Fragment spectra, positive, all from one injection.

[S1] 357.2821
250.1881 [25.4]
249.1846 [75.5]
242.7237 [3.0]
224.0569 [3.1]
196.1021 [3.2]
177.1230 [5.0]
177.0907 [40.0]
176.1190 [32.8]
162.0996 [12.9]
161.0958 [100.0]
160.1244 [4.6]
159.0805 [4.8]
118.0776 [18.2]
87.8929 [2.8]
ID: Tentative composition C20H38NO4+. The selected precursor is its M+1 isotope peak. Confidence 0.65. Observed at 7.3 min.

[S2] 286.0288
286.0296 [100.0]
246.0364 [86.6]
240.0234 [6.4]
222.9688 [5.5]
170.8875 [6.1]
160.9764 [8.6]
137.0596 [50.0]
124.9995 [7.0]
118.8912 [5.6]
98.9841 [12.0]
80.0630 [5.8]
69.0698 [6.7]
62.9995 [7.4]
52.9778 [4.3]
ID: Fragments with one fitting formula: 69.0698 C5H9+. No confident formula. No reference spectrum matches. Observed at 7.3 min.

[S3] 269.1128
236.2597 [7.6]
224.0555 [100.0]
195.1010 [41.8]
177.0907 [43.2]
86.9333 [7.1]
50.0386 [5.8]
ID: No confident formula. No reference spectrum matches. Observed at 7.4 min.

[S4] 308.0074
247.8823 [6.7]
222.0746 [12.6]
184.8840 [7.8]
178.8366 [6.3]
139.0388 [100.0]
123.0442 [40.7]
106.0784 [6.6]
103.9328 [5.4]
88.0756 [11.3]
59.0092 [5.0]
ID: Fragments with one fitting formula: 88.0756 C4H10NO+. No confident formula. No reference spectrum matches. Observed at 7.6 min.

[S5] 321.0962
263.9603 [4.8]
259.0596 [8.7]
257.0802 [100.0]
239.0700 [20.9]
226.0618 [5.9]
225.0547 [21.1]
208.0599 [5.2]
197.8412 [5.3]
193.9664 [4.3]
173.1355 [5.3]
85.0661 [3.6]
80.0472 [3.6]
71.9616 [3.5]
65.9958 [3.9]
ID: No confident formula. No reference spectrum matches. Observed at 7.9 min.

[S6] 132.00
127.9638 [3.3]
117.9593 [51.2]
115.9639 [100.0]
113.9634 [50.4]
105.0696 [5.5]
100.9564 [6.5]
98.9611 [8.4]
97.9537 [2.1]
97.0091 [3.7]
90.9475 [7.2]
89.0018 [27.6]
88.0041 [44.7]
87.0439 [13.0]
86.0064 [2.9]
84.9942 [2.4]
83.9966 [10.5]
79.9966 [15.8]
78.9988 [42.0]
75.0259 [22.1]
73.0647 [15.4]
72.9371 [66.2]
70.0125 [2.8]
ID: No confident formula. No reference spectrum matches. Observed at 8.2 min.

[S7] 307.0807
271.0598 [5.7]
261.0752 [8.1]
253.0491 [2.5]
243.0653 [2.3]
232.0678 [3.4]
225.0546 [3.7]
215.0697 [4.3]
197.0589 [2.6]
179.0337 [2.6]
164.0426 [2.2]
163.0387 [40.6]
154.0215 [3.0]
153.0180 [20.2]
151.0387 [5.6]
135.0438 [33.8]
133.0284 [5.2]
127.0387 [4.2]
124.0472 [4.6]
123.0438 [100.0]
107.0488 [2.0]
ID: No confident formula. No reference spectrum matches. Observed at 8.4 min.

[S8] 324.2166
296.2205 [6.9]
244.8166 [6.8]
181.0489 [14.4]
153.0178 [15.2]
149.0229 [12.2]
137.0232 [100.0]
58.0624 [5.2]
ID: No confident formula. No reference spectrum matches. Observed at 8.9 min.

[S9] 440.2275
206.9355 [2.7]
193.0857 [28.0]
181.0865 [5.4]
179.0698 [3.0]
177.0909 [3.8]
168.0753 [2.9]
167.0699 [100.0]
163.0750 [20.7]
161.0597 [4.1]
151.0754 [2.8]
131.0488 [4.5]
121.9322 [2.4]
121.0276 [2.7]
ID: No confident formula. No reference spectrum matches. Observed at 9.1 min.

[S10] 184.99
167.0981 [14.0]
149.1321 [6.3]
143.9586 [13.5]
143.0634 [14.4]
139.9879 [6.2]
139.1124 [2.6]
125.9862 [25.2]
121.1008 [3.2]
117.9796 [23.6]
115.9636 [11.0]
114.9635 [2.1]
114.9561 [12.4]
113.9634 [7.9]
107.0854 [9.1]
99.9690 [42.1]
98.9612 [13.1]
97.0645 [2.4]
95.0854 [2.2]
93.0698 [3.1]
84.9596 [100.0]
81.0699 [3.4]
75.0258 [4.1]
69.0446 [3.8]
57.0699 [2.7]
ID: Likely inorganic or metal-containing ion. Confidence 0.80. Observed at 9.2 min.

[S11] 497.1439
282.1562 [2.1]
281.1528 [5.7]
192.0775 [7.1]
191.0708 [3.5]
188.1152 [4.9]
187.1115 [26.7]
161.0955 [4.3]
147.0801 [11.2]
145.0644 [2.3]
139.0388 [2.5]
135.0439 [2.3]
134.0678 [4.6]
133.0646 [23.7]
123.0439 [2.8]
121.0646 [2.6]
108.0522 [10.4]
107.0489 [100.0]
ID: No confident formula. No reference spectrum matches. Observed at 9.4 min.

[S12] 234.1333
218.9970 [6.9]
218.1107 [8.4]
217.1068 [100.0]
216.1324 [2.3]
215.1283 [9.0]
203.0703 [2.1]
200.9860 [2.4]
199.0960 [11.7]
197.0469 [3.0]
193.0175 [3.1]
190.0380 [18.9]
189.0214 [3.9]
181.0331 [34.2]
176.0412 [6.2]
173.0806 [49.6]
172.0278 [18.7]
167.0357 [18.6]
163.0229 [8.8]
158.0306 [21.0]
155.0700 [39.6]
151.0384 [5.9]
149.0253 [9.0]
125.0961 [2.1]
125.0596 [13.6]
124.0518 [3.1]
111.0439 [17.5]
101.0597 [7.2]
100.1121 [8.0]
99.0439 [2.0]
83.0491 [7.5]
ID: Fragments with one fitting formula: 100.1121 C6H14N+. No confident formula. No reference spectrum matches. Observed at 9.5 min.

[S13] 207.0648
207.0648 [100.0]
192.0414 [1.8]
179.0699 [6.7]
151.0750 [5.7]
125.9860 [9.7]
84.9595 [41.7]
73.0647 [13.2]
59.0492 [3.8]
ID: Fragments with one fitting formula: 59.0492 C3H7O+. No confident formula. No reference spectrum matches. Observed at 9.6 min.

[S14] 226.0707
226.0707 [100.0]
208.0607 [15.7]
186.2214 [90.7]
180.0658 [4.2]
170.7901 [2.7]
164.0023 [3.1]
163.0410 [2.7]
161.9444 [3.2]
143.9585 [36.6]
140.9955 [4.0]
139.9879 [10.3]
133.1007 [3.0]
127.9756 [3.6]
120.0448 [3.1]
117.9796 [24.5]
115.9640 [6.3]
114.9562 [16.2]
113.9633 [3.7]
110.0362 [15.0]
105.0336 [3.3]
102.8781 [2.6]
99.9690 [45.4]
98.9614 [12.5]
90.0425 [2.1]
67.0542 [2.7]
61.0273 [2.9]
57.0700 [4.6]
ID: Fragments with one fitting formula: 57.0700 C4H9+. No confident formula. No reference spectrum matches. Observed at 9.8 min.

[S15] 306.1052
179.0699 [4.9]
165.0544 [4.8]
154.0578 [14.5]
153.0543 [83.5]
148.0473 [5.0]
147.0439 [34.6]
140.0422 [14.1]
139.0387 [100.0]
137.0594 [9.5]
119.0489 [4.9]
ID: C16H17O6+; most likely C16H16O6 as [M+H]+. No structure assigned. The selected precursor is its M+1 isotope peak. Confidence 0.92. Observed at 9.9 min.

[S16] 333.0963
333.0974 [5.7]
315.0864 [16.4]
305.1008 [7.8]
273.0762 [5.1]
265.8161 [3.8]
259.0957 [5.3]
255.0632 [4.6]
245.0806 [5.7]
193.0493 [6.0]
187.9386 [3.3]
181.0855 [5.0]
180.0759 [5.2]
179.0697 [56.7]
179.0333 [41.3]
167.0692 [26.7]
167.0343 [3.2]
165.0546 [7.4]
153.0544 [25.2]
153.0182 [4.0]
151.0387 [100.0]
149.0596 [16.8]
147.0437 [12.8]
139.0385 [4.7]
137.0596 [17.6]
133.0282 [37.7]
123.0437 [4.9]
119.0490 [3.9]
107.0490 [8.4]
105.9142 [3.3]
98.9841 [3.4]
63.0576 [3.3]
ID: No confident formula. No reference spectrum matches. Observed at 9.9 min.

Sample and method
Organisms in the study include: Bacteria, Fungi
Mass spectrometer: Q Exactive Plus
Run details: method: reverse phase LC-MS/MS, Q Exactive Plus; material: surface swab extract (ethanol) of wetted wood coupon; extract: ethanol swab extract
Dataset: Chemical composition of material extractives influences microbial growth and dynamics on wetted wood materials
